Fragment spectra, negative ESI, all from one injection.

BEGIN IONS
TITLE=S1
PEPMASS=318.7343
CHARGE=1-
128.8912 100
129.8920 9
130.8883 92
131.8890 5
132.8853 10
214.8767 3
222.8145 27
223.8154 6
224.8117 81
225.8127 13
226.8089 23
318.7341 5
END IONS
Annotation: Likely inorganic or metal-containing ion. RT = 7.4 min Energy setting: 40.

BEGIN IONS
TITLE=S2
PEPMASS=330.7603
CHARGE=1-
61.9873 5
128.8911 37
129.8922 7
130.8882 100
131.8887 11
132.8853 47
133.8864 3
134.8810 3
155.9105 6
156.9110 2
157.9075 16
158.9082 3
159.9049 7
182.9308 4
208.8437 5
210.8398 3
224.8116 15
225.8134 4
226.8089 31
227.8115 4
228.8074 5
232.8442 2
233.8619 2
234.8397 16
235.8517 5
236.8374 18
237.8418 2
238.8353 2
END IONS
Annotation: Likely inorganic or metal-containing ion. RT = 7.4 min Energy setting: 40.

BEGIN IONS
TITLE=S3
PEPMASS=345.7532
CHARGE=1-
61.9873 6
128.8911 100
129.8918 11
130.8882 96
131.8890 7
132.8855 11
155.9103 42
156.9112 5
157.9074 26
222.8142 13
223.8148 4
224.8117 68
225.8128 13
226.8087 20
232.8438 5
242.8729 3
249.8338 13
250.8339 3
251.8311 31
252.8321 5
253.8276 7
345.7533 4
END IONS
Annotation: Likely inorganic or metal-containing ion. RT = 7.4 min Energy setting: 40.

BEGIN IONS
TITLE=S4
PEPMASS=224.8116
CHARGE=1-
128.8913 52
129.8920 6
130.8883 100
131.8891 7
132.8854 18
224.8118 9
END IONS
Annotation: Likely inorganic or metal-containing ion. RT = 7.4 min Energy setting: 40.

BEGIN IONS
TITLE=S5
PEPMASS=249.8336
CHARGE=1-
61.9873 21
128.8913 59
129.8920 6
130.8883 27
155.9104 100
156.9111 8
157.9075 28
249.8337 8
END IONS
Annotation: Likely inorganic or metal-containing ion. RT = 7.4 min Energy setting: 40.

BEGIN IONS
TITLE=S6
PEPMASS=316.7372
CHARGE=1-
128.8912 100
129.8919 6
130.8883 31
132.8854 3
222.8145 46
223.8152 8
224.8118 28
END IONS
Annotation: Likely inorganic or metal-containing ion. RT = 7.4 min Energy setting: 40.

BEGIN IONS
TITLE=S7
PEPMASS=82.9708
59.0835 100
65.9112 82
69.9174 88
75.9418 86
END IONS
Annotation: Likely inorganic or metal-containing ion. RT = 7.4 min Energy setting: 40.

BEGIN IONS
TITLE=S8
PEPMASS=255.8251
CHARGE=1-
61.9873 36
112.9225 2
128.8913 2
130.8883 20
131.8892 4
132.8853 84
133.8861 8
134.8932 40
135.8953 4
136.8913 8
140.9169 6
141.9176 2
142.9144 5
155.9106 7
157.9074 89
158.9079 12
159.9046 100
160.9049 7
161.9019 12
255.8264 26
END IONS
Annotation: Likely inorganic or metal-containing ion. RT = 7.4 min Energy setting: 40.

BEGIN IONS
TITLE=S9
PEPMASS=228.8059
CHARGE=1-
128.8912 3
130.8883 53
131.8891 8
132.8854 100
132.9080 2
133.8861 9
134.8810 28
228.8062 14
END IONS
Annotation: Likely inorganic or metal-containing ion. RT = 7.4 min Energy setting: 40.

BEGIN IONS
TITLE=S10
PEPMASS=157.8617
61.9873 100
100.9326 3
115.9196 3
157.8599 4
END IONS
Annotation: Likely inorganic or metal-containing ion. The spectrum may be mixed. RT = 7.4 min Energy setting: 40.

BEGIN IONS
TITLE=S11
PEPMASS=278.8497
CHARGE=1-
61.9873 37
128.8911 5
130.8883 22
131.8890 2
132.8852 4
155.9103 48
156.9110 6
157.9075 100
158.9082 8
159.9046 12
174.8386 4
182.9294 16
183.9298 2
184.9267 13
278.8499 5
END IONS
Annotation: Likely inorganic or metal-containing ion. RT = 7.4 min Energy setting: 40.

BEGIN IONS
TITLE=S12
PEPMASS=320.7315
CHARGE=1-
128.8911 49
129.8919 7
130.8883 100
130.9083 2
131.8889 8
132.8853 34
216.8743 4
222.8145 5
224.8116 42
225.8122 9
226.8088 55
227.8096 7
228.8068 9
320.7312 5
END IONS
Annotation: Likely inorganic or metal-containing ion. RT = 7.4 min Energy setting: 40.

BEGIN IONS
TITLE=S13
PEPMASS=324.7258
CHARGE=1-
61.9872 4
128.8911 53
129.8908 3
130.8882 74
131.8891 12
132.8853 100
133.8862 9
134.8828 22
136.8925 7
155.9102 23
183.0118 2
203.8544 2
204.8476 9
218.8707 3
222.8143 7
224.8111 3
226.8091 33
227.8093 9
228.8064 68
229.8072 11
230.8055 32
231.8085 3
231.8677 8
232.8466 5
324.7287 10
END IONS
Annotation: Likely inorganic or metal-containing ion. RT = 7.4 min Energy setting: 40.

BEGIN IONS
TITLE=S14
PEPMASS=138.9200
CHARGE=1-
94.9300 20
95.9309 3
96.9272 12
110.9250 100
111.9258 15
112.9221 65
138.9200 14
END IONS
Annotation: Likely inorganic or metal-containing ion. RT = 7.4 min Energy setting: 40.

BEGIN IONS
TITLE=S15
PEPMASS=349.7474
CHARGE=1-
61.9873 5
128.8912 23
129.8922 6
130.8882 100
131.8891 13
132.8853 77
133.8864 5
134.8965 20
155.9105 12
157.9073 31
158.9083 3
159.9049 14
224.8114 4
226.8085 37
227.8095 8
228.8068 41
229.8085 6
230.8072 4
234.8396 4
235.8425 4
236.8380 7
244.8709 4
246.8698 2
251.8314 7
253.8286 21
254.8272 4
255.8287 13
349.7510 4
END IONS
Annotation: Likely inorganic or metal-containing ion. RT = 7.4 min Energy setting: 40.

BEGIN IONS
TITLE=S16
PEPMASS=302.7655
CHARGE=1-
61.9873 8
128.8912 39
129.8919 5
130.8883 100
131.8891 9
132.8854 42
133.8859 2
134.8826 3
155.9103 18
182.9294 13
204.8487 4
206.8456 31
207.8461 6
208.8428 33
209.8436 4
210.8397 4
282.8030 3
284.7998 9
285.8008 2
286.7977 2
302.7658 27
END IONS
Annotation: Likely inorganic or metal-containing ion. RT = 7.4 min Energy setting: 40.

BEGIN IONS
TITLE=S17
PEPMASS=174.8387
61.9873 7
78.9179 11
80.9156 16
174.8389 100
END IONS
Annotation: Likely inorganic or metal-containing ion. RT = 7.4 min Energy setting: 40.

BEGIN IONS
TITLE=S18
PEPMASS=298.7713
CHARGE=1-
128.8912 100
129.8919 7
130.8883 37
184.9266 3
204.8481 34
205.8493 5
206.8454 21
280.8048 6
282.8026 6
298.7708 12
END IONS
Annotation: Likely inorganic or metal-containing ion. RT = 7.4 min Energy setting: 40.

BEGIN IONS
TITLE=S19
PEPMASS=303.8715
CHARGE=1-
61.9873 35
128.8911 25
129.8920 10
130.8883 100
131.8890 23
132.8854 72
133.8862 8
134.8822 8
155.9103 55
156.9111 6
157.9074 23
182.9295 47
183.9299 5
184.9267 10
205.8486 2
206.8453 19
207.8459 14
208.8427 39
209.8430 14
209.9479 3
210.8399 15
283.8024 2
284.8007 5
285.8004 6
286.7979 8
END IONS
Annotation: Likely inorganic or metal-containing ion. RT = 7.4 min Energy setting: 40.

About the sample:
Source: Homo sapiens
Acquired on: Thermo Orbitrap Exploris 120
Sample: material: whole blood; method: negative ion mode, C18; chromatography: Reversed phase; ACQUITY UPLC BEH C18 (100 x 2.1mm,1.7um)
Title: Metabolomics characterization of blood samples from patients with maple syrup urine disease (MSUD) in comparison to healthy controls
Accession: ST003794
